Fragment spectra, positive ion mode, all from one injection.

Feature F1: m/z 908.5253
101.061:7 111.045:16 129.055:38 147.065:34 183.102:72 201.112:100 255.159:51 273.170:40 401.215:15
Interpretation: Low-mass fragments fit 111.045 C6H7O2+, 101.061 C5H9O2+. Formula: undetermined. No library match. RT = 75.7 min

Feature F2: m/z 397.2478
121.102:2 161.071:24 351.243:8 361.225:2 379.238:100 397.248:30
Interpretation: Neutral losses: H2O to 379.238. Formula: undetermined. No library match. RT = 75.6 min

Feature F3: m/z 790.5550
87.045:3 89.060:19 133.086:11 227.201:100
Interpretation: Tentative composition C38H80NO15+. The call may need more than this one scan. RT = 76.3 min

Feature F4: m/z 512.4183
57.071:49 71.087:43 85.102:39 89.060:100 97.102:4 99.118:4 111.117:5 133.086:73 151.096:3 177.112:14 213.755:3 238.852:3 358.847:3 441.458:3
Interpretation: [M+NH4]+ of C26H54O8; a weak lead is Dodecylheptaglycol, CCCCCCCCCCCCOCCOCCOCCOCCOCCOCCOCCO or something close to it. Class: Organooxygen compounds. RT = 76.2 min.
Structure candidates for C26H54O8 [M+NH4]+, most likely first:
  53% Dodecylheptaglycol, CCCCCCCCCCCCOCCOCCOCCOCCOCCOCCOCCO
  47% none of these
Peaks:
  57.071 C4H9+
  71.087 C5H11+
  85.102 C6H13+
  89.060 C4H9O2+
  111.117 C8H15+
  133.086 C6H13O3+
  177.112 C8H17O4+

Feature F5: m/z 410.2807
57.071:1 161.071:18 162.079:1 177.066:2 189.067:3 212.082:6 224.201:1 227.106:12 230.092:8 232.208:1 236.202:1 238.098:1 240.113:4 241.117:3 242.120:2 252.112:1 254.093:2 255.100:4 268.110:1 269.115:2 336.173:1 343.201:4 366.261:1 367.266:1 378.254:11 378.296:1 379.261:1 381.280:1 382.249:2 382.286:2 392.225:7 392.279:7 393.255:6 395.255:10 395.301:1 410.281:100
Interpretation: Neutral losses: NH3 to 393.255, CO to 382.286. Formula: undetermined. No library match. RT = 74.9 min

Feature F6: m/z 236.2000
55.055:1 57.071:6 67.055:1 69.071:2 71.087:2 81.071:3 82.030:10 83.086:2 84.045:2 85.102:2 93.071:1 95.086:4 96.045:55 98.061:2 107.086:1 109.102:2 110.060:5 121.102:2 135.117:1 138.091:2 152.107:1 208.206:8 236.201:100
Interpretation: Neutral losses: CO to 208.206. Low-mass fragments fit 110.060 C6H8NO+, 96.045 C5H6NO+, 95.086 C7H11+, 82.030 C4H4NO+, 81.071 C6H9+. Formula: undetermined. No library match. RT = 73.3 min

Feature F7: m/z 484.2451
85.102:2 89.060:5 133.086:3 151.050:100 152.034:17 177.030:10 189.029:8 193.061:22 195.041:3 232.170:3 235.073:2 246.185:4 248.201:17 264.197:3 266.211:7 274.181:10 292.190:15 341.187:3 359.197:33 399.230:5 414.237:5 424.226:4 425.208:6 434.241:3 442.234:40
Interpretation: Neutral losses: C2H2O to 442.234. Low-mass fragments fit 89.060 C4H9O2+. Formula: undetermined. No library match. RT = 74.1 min

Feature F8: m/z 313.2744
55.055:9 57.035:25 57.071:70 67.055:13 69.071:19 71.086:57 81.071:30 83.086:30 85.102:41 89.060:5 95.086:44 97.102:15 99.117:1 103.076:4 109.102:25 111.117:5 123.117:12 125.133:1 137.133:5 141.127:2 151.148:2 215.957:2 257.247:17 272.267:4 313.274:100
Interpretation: Likely the lipid MG 16:0 (C19H38O4, [M+H-H2O]+). RT = 74.4 min.
Peaks:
  55.055 C4H7+
  57.035 C3H5O+
  57.071 C4H9+
  67.055 C5H7+
  69.071 C5H9+
  71.086 C5H11+
  81.071 C6H9+
  83.086 C6H11+
  85.102 C6H13+
  95.086 C7H11+
  97.102 C7H13+
  103.076 C5H11O2+
  109.102 C8H13+
  111.117 C8H15+
  123.117 C9H15+
  137.133 C10H17+
  313.274 C19H37O3+ precursor

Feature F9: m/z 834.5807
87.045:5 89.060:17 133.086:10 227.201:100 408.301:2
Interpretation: Composition C40H84NO16+; not identified further. RT = 76.3 min

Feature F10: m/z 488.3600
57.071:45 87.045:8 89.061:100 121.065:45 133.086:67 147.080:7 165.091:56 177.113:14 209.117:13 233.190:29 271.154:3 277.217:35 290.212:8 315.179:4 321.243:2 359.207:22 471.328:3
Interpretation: [M+NH4]+ of C26H46O7, probably CC(C)(C)CC(C)(C)c1ccc(OCCOCCOCCOCCOCCOCCO)cc1. Class: Benzene and substituted derivatives. RT = 75.5 min.
Structure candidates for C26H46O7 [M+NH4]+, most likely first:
  77% CC(C)(C)CC(C)(C)c1ccc(OCCOCCOCCOCCOCCOCCO)cc1
  23% none of these
Peaks:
  57.071 C4H9+ (*C(C)(C)C)
  87.045 C4H7O2+
  121.065 C8H9O+
  165.091 C10H13O2+
  209.117 C12H17O3+

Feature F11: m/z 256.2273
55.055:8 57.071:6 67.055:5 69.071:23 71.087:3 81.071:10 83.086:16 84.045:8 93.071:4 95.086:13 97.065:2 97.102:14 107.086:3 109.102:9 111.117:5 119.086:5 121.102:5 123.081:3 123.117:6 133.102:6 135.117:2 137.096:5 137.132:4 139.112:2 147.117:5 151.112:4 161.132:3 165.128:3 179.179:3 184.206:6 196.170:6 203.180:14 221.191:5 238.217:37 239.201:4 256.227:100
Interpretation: C15H30NO2+; most likely C15H29NO2 as [M+H]+. No structure assigned. RT = 74.0 min.
Peaks:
  55.055 C4H7+
  57.071 C4H9+
  67.055 C5H7+
  69.071 C5H9+
  71.087 C5H11+
  81.071 C6H9+
  83.086 C6H11+
  84.045 C4H6NO+
  93.071 C7H9+
  95.086 C7H11+
  97.065 C6H9O+
  97.102 C7H13+
  107.086 C8H11+
  109.102 C8H13+
  111.117 C8H15+
  119.086 C9H11+
  121.102 C9H13+
  123.081 C8H11O+
  123.117 C9H15+
  133.102 C10H13+
  135.117 C10H15+
  137.096 C9H13O+
  137.132 C10H17+
  139.112 C9H15O+
  184.206 C12H26N+ loss of C3H4O2
  203.180 C15H23+ loss of 2 H2O + NH3
  221.191 C15H25O+ loss of H2O + NH3
  239.201 C15H27O2+ loss of NH3
  256.227 C15H30NO2+ precursor

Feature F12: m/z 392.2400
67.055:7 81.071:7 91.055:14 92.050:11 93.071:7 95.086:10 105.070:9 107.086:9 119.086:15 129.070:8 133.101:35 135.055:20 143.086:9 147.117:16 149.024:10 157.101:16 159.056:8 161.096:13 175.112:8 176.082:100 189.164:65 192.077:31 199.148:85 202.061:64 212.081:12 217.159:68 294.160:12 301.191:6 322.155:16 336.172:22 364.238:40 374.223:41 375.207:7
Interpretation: Low-mass fragments fit 143.086 C11H11+, 129.070 C10H9+, 119.086 C9H11+, 107.086 C8H11+, 105.070 C8H9+, 95.086 C7H11+, 93.071 C7H9+, 92.050 C6H6N+, 91.055 C7H7+, 81.071 C6H9+, 67.055 C5H7+. Formula: undetermined. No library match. RT = 75.3 min

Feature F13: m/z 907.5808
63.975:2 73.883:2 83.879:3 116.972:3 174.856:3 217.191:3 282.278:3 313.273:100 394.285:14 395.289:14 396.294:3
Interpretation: Tentative composition C42H89N2O14P2+. This ion alone may not settle the call. RT = 75.1 min

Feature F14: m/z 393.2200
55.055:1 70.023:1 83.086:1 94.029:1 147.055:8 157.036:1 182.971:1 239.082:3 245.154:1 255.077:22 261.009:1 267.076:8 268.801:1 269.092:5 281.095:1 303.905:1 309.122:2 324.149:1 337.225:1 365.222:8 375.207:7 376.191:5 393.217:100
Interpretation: Low-mass fragments fit 94.029 C5H4NO+, 83.086 C6H11+. Formula: undetermined. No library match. RT = 76.7 min

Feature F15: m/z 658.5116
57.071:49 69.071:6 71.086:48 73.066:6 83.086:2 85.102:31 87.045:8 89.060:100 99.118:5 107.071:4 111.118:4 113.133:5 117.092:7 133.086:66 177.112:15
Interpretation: [M+NH4]+ of C33H68O11; a weak lead is C13-Alcohol-10-ethoxylate, CCCCCCCCCCCCCOCCOCCOCCOCCOCCOCCOCCOCCOCCOCCO or something close to it. Class: Organooxygen compounds. RT = 77.0 min.
Structure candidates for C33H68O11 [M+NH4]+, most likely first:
  38% C13-Alcohol-10-ethoxylate, CCCCCCCCCCCCCOCCOCCOCCOCCOCCOCCOCCOCCOCCOCCO
  4% CC(C)CCCCCCCCCCOCCOCCOCCOCCOCCOCCOCCOCCOCCOCCO
  58% none of these
Peaks:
  57.071 C4H9+
  69.071 C5H9+
  71.086 C5H11+
  73.066 C4H9O+
  85.102 C6H13+
  87.045 C4H7O2+
  89.060 C4H9O2+
  99.118 C7H15+
  107.071 C4H11O3+
  113.133 C8H17+
  117.092 C6H13O2+
  133.086 C6H13O3+

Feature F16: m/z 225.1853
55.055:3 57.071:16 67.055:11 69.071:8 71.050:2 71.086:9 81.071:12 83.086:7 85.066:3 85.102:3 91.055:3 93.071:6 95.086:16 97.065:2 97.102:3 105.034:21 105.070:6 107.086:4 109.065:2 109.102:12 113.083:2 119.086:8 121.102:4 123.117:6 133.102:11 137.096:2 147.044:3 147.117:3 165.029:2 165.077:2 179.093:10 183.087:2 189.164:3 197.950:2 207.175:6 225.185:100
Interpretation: Composition C14H25O2+; not identified further. RT = 74.9 min.
Peaks:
  55.055 C4H7+
  57.071 C4H9+
  67.055 C5H7+
  69.071 C5H9+
  71.050 C4H7O+
  71.086 C5H11+
  81.071 C6H9+
  83.086 C6H11+
  85.066 C5H9O+
  85.102 C6H13+
  91.055 C7H7+
  93.071 C7H9+
  95.086 C7H11+
  97.065 C6H9O+
  97.102 C7H13+
  105.070 C8H9+
  107.086 C8H11+
  109.065 C7H9O+
  109.102 C8H13+
  119.086 C9H11+
  121.102 C9H13+
  123.117 C9H15+
  137.096 C9H13O+ loss of C5H12O
  189.164 C14H21+ loss of 2 H2O
  207.175 C14H23O+ loss of H2O
  225.185 C14H25O2+ precursor

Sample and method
Organism: Streptomyces coelicolor
MS platform: Diones UltiMate 3000
Preparation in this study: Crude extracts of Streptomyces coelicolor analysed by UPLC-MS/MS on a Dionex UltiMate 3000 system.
Title: Streptomyces data August 2019
